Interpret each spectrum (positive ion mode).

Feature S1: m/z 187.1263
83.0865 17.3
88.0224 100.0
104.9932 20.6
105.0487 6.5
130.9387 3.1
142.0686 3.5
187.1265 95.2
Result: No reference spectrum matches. No formula scored well. Small ions: 83.0865 C6H11+. Retention 8.8 min.

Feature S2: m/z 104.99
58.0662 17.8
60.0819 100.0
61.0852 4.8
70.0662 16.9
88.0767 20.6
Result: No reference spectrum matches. No formula scored well. Retention 8.7 min.

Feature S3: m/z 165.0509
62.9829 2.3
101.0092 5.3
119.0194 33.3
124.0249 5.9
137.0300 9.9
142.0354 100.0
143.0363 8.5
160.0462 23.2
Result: Probably not a sample metabolite as such: magnesium adduct ion, MgC6H9N2O2+. Retention 8.7 min.

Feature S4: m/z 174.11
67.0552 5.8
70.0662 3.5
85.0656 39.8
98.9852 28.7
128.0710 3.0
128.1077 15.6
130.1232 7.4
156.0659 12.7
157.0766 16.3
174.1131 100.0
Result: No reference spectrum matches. No formula scored well. Small ions: 128.0710 C6H10NO2+. Retention 8.6 min.

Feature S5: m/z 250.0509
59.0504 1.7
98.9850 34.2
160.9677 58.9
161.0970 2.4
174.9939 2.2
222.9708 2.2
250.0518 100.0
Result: Reads as inorganic or metal-containing ion. Retention 8.7 min.

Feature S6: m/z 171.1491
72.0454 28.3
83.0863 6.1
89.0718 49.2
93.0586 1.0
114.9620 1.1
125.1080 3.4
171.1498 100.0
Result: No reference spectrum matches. No formula scored well. Small ions: 125.1080 C7H13N2+, 89.0718 C3H9N2O+, 83.0863 C6H11+, 72.0454 C3H6NO+. Retention 8.8 min.

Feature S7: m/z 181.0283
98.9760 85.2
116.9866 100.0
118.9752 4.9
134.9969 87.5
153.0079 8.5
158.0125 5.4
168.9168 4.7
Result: Probably not a sample metabolite as such: calcium adduct ion, CaC6H9N2O2+. Retention 8.6 min.

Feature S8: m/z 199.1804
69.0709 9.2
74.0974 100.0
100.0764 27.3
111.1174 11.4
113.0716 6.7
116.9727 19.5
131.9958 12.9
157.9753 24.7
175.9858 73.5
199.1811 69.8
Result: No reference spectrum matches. No formula scored well. Small ions: 113.0716 C5H9N2O+, 111.1174 C8H15+, 100.0764 C5H10NO+, 74.0974 C4H12N+, 69.0709 C5H9+. Retention 8.7 min.

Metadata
Source: Microbacterium_sp
Acquired on: Q Exactive
Preparation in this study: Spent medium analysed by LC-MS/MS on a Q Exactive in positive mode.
This injection: strain: URHA0036; material: spent medium; treatment: bacterial isolate incubation in plant exudates; method: Q Exactive, positive mode, LC-MS/MS
Study: Avena isolates exudates uptake
